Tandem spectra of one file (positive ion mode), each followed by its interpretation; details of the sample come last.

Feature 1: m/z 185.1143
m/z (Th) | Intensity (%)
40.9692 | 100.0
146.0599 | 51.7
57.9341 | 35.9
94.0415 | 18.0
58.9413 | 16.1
Reads as inorganic or metal-containing ion. This scan alone may not settle the call. Estimated probability 0.78. Observed at 351 s.

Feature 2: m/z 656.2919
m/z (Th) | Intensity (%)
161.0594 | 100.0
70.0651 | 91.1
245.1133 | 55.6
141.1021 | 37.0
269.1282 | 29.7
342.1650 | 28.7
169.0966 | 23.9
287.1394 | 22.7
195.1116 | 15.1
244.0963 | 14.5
Low-mass fragments fit 141.1021 C7H13N2O+, 70.0651 C4H8N+. Often a marker: 70.0651 (proline immonium); isomers are possible. No confident formula. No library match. Observed at 345 s.

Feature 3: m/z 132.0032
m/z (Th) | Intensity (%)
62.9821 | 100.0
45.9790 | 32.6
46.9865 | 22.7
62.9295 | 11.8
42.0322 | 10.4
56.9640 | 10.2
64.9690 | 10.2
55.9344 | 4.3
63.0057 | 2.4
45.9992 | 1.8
Reads as inorganic or metal-containing ion. Estimated probability 0.80. Observed at 346 s.

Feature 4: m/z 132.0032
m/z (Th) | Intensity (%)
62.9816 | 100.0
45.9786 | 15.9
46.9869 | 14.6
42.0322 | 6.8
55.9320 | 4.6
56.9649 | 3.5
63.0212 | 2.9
Reads as inorganic or metal-containing ion. Estimated probability 0.80. Observed at 348 s.

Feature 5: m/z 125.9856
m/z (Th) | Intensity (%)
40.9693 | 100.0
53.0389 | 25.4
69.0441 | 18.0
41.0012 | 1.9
Reads as inorganic or metal-containing ion. This scan alone may not settle the call. Estimated probability 0.78. Observed at 347 s.

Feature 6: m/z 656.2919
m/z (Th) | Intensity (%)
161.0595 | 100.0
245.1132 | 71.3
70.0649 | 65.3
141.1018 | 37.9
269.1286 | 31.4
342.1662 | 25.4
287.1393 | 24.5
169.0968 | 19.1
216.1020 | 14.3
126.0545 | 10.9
Low-mass fragments fit 169.0968 C8H13N2O2+, 141.1018 C7H13N2O+, 126.0545 C6H8NO2+, 70.0649 C4H8N+. Often a marker: 70.0649 (proline immonium); isomers are possible. No confident formula. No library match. Observed at 347 s.

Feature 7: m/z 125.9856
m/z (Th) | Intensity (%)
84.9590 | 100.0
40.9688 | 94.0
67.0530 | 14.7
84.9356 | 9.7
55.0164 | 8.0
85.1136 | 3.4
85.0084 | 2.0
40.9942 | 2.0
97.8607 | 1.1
Reads as inorganic or metal-containing ion. Estimated probability 0.80. Observed at 347 s.

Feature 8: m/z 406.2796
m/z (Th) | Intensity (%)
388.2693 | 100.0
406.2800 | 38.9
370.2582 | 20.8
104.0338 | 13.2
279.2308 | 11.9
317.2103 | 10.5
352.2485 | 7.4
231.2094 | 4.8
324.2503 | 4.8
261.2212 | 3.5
Losses from the precursor: H2O to 388.2693, 2 H2O to 370.2582. Best ion formula, uncertain: C20H40NO7+. This scan alone may not settle the call. Estimated probability 0.78. Observed at 350 s.

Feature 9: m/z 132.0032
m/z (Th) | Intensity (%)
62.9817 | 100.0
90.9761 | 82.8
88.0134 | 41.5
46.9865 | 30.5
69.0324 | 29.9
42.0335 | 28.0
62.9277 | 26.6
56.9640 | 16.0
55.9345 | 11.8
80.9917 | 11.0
Reads as inorganic or metal-containing ion. Estimated probability 0.80. Observed at 350 s.

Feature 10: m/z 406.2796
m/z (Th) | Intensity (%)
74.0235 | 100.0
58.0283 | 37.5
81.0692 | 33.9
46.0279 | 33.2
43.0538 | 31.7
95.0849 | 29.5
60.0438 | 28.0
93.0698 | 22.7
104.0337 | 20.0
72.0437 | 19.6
Assigned ions: 81.0692 C6H9+, 74.0235 C2H4NO2+, 58.0283 C2H4NO+, 46.0279 CH4NO+. Best ion formula, uncertain: C20H40NO7+. Estimated probability 0.80. Observed at 349 s.

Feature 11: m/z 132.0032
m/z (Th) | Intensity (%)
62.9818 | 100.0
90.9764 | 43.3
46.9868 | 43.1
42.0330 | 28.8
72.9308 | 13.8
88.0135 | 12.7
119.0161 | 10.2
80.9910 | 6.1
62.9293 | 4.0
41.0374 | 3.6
Reads as inorganic or metal-containing ion. Estimated probability 0.80. Observed at 343 s.

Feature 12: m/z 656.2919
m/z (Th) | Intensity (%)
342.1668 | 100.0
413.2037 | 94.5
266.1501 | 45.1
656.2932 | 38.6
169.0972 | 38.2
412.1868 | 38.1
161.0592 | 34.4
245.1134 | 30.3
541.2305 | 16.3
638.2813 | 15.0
Losses from the precursor: H2O to 638.2813. No confident formula. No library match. Observed at 346 s.

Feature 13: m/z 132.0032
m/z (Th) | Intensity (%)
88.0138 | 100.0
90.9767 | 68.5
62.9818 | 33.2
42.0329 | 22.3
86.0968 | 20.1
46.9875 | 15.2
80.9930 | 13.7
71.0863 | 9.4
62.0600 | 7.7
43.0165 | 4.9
Reads as salt cluster ion (C3H4NO2Na2+). This scan alone may not settle the call. Estimated probability 0.95. Observed at 350 s.

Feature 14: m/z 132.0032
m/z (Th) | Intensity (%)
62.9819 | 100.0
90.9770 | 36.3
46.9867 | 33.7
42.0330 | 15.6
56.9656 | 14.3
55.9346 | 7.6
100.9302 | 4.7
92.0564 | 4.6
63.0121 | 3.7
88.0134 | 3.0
Reads as inorganic or metal-containing ion. Estimated probability 0.80. Observed at 346 s.

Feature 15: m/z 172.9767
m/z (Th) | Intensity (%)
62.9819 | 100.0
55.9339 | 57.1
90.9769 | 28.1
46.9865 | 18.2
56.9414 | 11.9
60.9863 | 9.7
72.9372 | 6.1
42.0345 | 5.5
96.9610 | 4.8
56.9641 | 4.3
Reads as inorganic or metal-containing ion. Estimated probability 0.80. Observed at 345 s.

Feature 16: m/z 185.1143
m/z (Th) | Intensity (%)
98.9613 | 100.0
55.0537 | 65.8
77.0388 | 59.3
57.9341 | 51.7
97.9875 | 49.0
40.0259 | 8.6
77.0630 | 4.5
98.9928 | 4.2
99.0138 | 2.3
Reads as inorganic or metal-containing ion. This scan alone may not settle the call. Estimated probability 0.78. Observed at 343 s.

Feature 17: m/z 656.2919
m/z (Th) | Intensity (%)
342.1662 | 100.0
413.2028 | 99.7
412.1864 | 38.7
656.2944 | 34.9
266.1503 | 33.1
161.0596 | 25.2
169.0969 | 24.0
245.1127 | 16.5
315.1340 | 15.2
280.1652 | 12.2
Low-mass fragments fit 169.0969 C8H13N2O2+. Formula candidates: C32H42N5O10+ (score 0.16, explains 100%). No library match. Observed at 345 s.

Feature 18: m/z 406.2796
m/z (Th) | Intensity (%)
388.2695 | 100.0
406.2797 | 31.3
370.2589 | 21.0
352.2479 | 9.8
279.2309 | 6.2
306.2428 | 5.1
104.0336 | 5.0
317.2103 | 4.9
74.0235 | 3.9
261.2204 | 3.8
Losses from the precursor: H2O to 388.2695, 2 H2O to 370.2589. Best ion formula, uncertain: C20H40NO7+. This scan alone may not settle the call. Estimated probability 0.78. Observed at 349 s.

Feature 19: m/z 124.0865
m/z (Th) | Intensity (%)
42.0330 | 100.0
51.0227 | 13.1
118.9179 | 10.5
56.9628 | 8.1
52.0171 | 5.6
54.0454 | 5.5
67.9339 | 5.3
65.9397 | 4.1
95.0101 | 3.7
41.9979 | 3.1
Ion C6H10N3+, likely [M+H]+ of C6H9N3; structure open. This scan alone may not settle the call. Estimated probability 0.93. Observed at 352 s.
Chance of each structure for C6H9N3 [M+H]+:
  2,4,6-trimethyl-1,3,5-triazine, Cc1nc(C)nc(C)n1: 14%
  Cyanomethine, Cc1cc(N)nc(C)n1: 8%
  2,5-dimethylpyrimidin-4-amine, Cc1ncc(C)c(N)n1: 3%
  other: 75%

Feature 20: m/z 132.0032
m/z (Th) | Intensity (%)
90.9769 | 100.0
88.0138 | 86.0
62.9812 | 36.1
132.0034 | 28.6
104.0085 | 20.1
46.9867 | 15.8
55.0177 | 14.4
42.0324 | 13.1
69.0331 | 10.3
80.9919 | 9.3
Reads as inorganic or metal-containing ion. This scan alone may not settle the call. Estimated probability 0.78. Observed at 343 s.

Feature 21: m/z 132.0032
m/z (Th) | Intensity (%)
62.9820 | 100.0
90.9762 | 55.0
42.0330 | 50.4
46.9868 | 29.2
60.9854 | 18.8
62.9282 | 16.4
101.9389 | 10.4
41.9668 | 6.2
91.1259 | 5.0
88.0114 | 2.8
Reads as inorganic or metal-containing ion. Estimated probability 0.80. Observed at 348 s.

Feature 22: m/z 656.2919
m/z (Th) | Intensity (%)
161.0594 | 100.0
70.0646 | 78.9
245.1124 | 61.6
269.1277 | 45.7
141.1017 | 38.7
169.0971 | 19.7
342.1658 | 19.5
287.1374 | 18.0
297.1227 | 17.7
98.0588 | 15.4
Low-mass fragments fit 169.0971 C8H13N2O2+, 141.1017 C7H13N2O+, 70.0646 C4H8N+. Often a marker: 70.0646 (proline immonium); isomers are possible. No confident formula. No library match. Observed at 349 s.

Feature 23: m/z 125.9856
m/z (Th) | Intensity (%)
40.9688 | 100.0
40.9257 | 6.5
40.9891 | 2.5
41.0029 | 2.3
Reads as inorganic or metal-containing ion. Estimated probability 0.65. Observed at 344 s.

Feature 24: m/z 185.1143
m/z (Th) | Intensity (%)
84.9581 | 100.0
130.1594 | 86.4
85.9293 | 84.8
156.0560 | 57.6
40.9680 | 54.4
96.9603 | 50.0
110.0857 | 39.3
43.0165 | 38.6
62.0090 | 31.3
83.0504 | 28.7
Reads as inorganic or metal-containing ion. This scan alone may not settle the call. Estimated probability 0.78. Observed at 348 s.

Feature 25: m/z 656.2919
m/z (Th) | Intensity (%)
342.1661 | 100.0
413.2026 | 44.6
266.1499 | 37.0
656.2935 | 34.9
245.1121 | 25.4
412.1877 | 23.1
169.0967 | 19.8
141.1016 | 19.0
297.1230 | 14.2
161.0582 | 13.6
Low-mass fragments fit 169.0967 C8H13N2O2+. Formula candidates: C32H42N5O10+ (score 0.23, explains 97%). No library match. Observed at 349 s.

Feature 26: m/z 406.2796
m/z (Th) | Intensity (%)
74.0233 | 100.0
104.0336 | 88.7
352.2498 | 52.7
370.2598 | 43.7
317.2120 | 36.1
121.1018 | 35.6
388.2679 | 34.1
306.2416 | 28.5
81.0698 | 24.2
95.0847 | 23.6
Losses from the precursor: H2O to 388.2679. Main product ions: 388.2679 C20H38NO6+, 306.2416 C19H32NO2+, 121.1018 C9H13+, 104.0336 C3H6NO3+, 81.0698 C6H9+, 74.0233 C2H4NO2+. Best ion formula, uncertain: C20H40NO7+. Estimated probability 0.55. Observed at 349 s.

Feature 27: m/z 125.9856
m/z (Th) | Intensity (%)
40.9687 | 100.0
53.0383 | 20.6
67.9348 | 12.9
Reads as inorganic or metal-containing ion. This scan alone may not settle the call. Estimated probability 0.78. Observed at 346 s.

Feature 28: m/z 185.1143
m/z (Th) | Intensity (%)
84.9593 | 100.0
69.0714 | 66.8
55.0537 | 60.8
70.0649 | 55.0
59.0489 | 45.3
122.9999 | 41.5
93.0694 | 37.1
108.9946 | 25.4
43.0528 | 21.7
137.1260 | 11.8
Reads as inorganic or metal-containing ion. This scan alone may not settle the call. Estimated probability 0.78. Observed at 344 s.

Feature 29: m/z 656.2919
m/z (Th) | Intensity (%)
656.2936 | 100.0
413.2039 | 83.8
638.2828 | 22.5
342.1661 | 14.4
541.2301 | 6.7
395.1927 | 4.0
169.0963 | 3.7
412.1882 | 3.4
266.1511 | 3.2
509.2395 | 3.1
Losses from the precursor: H2O to 638.2828. Formula candidates: C35H41F3N3O6+ (score 0.79, explains 98%). Top candidate: [M+H]+ of C35H40F3N3O6. Under C35H41F3N3O6+: assigned ions: 638.2828 C35H39F3N3O5+, 169.0963 C8H13N2O2+. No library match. Observed at 346 s.

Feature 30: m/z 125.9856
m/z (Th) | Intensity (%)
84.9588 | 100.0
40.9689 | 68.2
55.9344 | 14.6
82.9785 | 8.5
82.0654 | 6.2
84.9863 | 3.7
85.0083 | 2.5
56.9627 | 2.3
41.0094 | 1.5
Reads as inorganic or metal-containing ion. Estimated probability 0.80. Observed at 350 s.

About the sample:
Species: Aspergillus section Flavi
Mass spectrometer: Agilent Quadrupole Time-of-Flight LC/MS
Study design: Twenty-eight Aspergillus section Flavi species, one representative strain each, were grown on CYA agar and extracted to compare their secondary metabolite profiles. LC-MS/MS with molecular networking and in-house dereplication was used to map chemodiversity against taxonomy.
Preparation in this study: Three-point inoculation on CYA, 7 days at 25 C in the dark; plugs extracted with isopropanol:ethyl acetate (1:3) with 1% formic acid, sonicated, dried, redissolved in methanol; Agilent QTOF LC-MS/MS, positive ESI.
Run details: extract: isopropanol:ethyl acetate (1:3) with 1% formic acid; material: agar culture plugs; medium: Czapek yeast agar (CYA); time: 7 days
Study: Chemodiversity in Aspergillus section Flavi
